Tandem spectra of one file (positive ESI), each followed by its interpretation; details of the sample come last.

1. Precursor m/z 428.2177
[86.0965,100.0] C5H12N+
[72.0811,73.6] C4H10N+
[136.0760,71.1] C8H10NO+
[70.0654,36.8] C4H8N+
[120.0809,32.8] C8H10N+
[235.1440,31.8] C13H19N2O2+
[152.1071,23.3] C9H14NO+
[171.1492,17.9] C9H19N2O+
[199.1808,17.7] C11H23N2O+
[199.1445,15.6] C10H19N2O2+
Interpretation: C23H30N3O5+; most likely C23H29N3O5 as [M+H]+. No structure assigned. (p = 0.71). It comes off at 2.5 min.
Structure candidates for C23H29N3O5 [M+H]+, most likely first: 0.13 Val-Tyr-Phe, CC(C)C(N)C(=O)NC(Cc1ccc(O)cc1)C(=O)NC(Cc1ccccc1)C(=O)O; 0.87 none of these

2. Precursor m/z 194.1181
[194.1178,100.0] C11H16NO2+ precursor
[135.0443,48.9] C8H7O2+ (loss of C3H9N)
[149.0961,18.4] C10H13O+ (loss of CH3NO)
[177.0573,14.4]
[58.0656,12.9] C3H8N+
[93.0699,11.8] C7H9+
[145.0287,11.7]
[70.0654,9.9] C4H8N+
[121.1016,8.6] C9H13+ (loss of C2H3NO2)
[107.0868,6.9] C8H11+ (loss of C3H5NO2)
Interpretation: C11H16NO2+; most likely C11H15NO2 as [M+H]+. No structure assigned. (p = 0.82). It comes off at 2.5 min.

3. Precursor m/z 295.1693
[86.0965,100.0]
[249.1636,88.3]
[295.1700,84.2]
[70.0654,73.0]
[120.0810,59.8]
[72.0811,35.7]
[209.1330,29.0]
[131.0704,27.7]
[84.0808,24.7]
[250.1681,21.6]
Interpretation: Candidate ion formulas, none certain: C12H27N2O4S+ 0.08. Precursor loses CH2O2 to 249.1636. Low-mass fragments fit 120.0810 C8H10N+, 86.0965 C5H12N+, 84.0808 C5H10N+, 72.0811 C4H10N+, 70.0654 C4H8N+. It comes off at 2.5 min.

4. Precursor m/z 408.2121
[86.0965,100.0] C5H12N+
[215.1391,26.6] C10H19N2O3+
[120.0809,20.4] C8H10N+
[243.1373,17.9] C16H19O2+
[70.0654,14.4] C4H8N+
[166.0863,13.6] C9H12NO2+
[72.0811,10.2] C4H10N+
[277.1176,8.6] C14H17N2O4+
[102.0550,7.7] C4H8NO2+
[231.1128,7.3] C13H15N2O2+
Interpretation: Tentatively Ile-Glu-Phe, CCC(C)C(N)C(=O)NC(CCC(=O)O)C(=O)NC(Cc1ccccc1)C(=O)O or a related isomer (C20H29N3O6, [M+H]+). (p = 0.52). It comes off at 2.5 min.
Structure candidates for C20H29N3O6 [M+H]+, most likely first: 0.34 Ile-Glu-Phe, CCC(C)C(N)C(=O)NC(CCC(=O)O)C(=O)NC(Cc1ccccc1)C(=O)O; 0.09 Leu-Glu-Phe, CC(C)CC(N)C(=O)NC(CCC(=O)O)C(=O)NC(Cc1ccccc1)C(=O)O; 0.04 Glu-Ile-Phe, CCC(C)C(NC(=O)C(N)CCC(=O)O)C(=O)NC(Cc1ccccc1)C(=O)O; 0.53 none of these

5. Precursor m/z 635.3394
[70.0654,100.0] C4H8N+
[86.0965,62.4] C5H12N+
[314.1701,50.4] C14H24N3O5+
[136.0759,30.1] C8H10NO+
[217.1182,29.6]
[72.0810,19.9] C4H10N+
[120.0823,19.0]
[183.1494,9.3] C10H19N2O+
[315.1731,9.3]
[129.1024,8.0] C6H13N2O+
Interpretation: Tentative composition C30H47N6O9+. This scan alone may not settle the call. (p = 0.87). It comes off at 2.5 min.

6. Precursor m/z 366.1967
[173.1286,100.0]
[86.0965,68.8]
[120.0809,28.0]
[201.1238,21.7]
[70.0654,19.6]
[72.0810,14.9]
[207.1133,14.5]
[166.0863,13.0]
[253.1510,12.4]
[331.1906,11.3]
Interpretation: Low-mass fragments fit 120.0809 C8H10N+, 86.0965 C5H12N+, 72.0810 C4H10N+, 70.0654 C4H8N+. It comes off at 2.5 min.

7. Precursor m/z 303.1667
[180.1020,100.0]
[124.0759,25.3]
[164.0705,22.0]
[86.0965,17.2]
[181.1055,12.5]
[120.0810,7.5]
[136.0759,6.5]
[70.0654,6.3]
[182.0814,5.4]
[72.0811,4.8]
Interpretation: Low-mass fragments fit 120.0810 C8H10N+, 86.0965 C5H12N+, 70.0654 C4H8N+. It comes off at 2.5 min.

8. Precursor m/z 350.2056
[86.0965,100.0] C5H12N+
[157.1336,77.6] C8H17N2O+
[120.0809,28.4] C8H10N+
[185.1289,21.6] C9H17N2O2+
[72.0811,15.7] C4H10N+
[166.0863,15.2] C9H12NO2+
[70.0654,12.2] C4H8N+
[209.1328,10.1] C16H17+
[158.1373,8.2]
[267.1739,8.2]
Interpretation: C18H28N3O4+; most likely C18H27N3O4 as [M+H]+. No structure assigned. (p = 0.98). It comes off at 2.5 min.
Structure candidates for C18H27N3O4 [M+H]+, most likely first: 0.08 Ala-Ile-Phe, CCC(C)C(NC(=O)C(C)N)C(=O)NC(Cc1ccccc1)C(=O)O; 0.05 Leu-Ala-Phe, CC(C)CC(N)C(=O)NC(C)C(=O)NC(Cc1ccccc1)C(=O)O; 0.87 none of these

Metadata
Source: Mus musculus
Mass spectrometer: Q-Exactive
Preparation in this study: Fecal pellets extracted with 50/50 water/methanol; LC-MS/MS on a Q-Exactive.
Sample metadata: latitude and longitude as deposited: 32.84 N, 117.26 W; treatment: room air control; material: feces; cage: 7; genotype: LDLR knockout; extract: 50/50 water/methanol; time: collection 3; setting: On counter; dose: 6 weeks; medium: high-fat diet
Title: Mouse Fecal Metabolites
Repository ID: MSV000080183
